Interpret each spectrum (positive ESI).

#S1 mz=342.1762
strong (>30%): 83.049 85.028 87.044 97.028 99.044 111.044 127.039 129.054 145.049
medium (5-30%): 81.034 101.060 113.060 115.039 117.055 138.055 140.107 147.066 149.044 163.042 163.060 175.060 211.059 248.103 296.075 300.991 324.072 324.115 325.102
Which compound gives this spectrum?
Peaks explained: 145.049 C6H9O4+, 129.054 C6H9O3+, 127.039 C6H7O3+, 97.028 C5H5O2+, 85.028 C4H5O2+, 83.049 C5H7O+. Ion C13H28NO9+, likely [M+NH4]+ of C13H24O9; structure open. Confidence 0.87. Retention 0.9 min.

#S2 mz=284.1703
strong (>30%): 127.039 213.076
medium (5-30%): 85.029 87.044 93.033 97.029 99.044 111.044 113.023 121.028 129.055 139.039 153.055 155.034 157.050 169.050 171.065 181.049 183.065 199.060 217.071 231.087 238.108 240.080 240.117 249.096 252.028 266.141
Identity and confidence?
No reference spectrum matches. No formula scored well. Retention 0.9 min.

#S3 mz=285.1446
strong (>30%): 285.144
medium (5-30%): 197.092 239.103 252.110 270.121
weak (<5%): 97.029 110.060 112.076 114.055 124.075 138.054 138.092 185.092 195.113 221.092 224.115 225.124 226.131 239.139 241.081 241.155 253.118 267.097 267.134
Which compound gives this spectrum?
Assigned ions: 239.139 C12H19N2O3+, 239.103 C11H15N2O4+, 225.124 C11H17N2O3+, 197.092 C9H13N2O3+. [M+H]+ of C13H20N2O5, probably Palythene, CC=CNC1=C(OC)C(=NCC(=O)O)CC(O)(CO)C1. Likely class: Carboxylic acids and derivatives. Confidence 0.75. Retention 0.9 min.
Chance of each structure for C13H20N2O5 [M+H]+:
  75% Palythene, CC=CNC1=C(OC)C(=NCC(=O)O)CC(O)(CO)C1
  25% not listed

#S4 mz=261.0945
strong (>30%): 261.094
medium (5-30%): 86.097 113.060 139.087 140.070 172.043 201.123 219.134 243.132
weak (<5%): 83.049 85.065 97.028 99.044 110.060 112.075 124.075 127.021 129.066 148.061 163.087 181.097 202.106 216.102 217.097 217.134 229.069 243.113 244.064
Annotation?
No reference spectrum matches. No formula scored well. Mass differences fit CH4O to 229.069. Low-mass fragments fit 140.070 C7H10NO2+, 139.087 C7H11N2O+, 99.044 C5H7O2+, 86.097 C5H12N+, 83.049 C5H7O+. Often a marker: 86.097 (leucine or isoleucine immonium); isomers are possible. Retention 1.0 min.

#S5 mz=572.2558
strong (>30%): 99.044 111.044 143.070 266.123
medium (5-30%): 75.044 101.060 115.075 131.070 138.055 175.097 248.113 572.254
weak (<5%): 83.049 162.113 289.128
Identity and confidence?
Ion formula probably C23H42NO15+. Confidence 0.67. Retention 1.0 min.

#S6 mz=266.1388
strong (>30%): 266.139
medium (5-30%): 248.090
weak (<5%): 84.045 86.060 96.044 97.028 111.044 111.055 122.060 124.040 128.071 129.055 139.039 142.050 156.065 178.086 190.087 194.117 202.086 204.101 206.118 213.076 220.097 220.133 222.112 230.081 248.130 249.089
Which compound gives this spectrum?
Fragments: 220.097 C12H14NO3+, 206.118 C12H16NO2+, 194.117 C11H16NO2+. Ion formula probably C14H20NO4+. Confidence 0.90. Retention 1.0 min.

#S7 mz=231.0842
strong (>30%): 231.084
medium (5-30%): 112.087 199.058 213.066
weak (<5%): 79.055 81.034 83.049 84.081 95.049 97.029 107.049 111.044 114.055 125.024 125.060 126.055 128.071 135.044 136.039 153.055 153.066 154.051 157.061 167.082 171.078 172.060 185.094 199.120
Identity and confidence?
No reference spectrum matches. No formula scored well. Mass differences fit CH4O to 199.058. Low-mass fragments fit 126.055 C6H8NO2+, 114.055 C5H8NO2+, 112.087 C5H10N3+, 81.034 C5H5O+, 79.055 C6H7+. Retention 1.0 min.

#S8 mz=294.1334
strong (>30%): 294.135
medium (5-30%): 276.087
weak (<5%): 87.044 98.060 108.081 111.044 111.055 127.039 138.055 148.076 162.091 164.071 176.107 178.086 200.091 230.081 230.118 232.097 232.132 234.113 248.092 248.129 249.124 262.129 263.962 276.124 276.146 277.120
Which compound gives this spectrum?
Fragment formulas: 276.124 C15H18NO4+, 248.129 C14H18NO3+, 248.092 C13H14NO4+, 200.091 C9H14NO4+, 138.055 C7H8NO2+, 111.044 C6H7O2+. Ion formula probably C15H20NO5+. Confidence 0.81. Retention 1.0 min.

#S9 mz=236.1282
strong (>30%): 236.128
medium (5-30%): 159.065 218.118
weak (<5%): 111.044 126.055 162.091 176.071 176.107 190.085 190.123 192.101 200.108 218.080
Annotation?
Assigned ions: 218.118 C13H16NO2+, 190.085 C11H12NO2+, 176.107 C11H14NO+, 126.055 C6H8NO2+. Ion formula probably C13H18NO3+. Retention 1.0 min.

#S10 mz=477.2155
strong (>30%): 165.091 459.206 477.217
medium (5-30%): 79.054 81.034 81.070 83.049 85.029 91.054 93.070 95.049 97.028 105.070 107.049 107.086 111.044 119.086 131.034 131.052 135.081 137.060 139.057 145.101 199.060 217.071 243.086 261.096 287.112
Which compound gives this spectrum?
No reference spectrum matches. Formula candidates: C22H37O9S+, score 0.34. Mass differences fit H2O to 459.206. Low-mass fragments fit 97.028 C5H5O2+, 93.070 C7H9+, 83.049 C5H7O+, 81.034 C5H5O+, 79.054 C6H7+. Retention 1.0 min.

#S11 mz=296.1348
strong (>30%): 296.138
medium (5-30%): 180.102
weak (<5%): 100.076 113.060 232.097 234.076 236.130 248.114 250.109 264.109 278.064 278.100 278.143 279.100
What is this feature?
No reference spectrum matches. Formula candidates: C11H22NO8+, score 0.10. Low-mass fragments fit 113.060 C6H9O2+, 100.076 C5H10NO+. Retention 1.1 min.

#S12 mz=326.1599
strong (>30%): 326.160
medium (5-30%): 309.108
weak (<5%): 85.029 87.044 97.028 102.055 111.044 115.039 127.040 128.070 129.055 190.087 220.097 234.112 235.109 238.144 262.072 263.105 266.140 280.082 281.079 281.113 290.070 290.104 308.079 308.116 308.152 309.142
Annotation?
Ion formula probably C16H24NO6+. A better scan would help confirm this. Retention 1.1 min.

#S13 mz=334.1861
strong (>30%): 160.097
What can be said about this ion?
Ion formula probably C15H28NO7+. A better scan would help confirm this. Confidence 0.88. Retention 1.1 min.

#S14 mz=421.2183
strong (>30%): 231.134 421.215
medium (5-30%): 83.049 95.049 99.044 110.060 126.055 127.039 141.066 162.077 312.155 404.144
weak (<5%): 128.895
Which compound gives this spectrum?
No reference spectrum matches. No formula scored well. Low-mass fragments fit 162.077 C7H8N5+, 127.039 C6H7O3+, 126.055 C6H8NO2+, 110.060 C6H8NO+, 99.044 C5H7O2+. Retention 1.1 min.

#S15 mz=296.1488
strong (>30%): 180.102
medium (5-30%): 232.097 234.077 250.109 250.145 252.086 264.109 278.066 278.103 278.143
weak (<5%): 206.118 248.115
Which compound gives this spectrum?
Main product ions: 252.086 C12H14NO5+, 234.077 C12H12NO4+, 232.097 C13H14NO3+, 180.102 C10H14NO2+. Ion formula probably C15H22NO5+. Confidence 0.69. Retention 1.1 min.

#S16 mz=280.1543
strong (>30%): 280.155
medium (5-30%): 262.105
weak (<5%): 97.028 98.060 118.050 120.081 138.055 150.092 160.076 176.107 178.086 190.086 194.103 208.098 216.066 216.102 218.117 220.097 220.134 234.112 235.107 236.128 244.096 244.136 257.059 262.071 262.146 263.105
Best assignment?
Ion formula probably C15H22NO4+. A better scan would help confirm this. Retention 1.1 min.

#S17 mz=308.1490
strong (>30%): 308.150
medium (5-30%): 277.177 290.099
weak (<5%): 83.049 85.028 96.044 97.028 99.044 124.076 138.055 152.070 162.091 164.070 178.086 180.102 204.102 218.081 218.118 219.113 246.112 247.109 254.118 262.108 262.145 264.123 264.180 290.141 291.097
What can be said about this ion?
Fragments: 99.044 C5H7O2+, 85.028 C4H5O2+. Ion formula probably C16H22NO5+. Confidence 0.62. Retention 1.1 min.

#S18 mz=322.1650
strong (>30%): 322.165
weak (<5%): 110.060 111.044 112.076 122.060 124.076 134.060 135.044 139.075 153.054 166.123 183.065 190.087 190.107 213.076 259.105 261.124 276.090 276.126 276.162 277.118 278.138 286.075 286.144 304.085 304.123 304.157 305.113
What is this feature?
Fragments: 286.144 C17H20NO3+, 166.123 C10H16NO+, 135.044 C8H7O2+. Ion formula probably C17H24NO5+. Retention 1.2 min.

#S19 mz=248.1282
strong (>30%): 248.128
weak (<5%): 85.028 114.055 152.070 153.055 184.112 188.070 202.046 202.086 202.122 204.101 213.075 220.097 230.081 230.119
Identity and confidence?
Assigned ions: 202.122 C13H16NO+, 202.086 C12H12NO2+, 188.070 C11H10NO2+, 184.112 C13H14N+. The ion is C14H18NO3+. Confidence 0.97. Retention 1.2 min.

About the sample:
Source given for the study: environmental samples
MS platform: Q Exactive
Material: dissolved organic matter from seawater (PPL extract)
Extract: solid phase extraction (PPL), methanol
Method: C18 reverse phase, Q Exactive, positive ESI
Project: Lab ETNP 2017 and 2018
Tags: DOM, marine metabolomes
Repository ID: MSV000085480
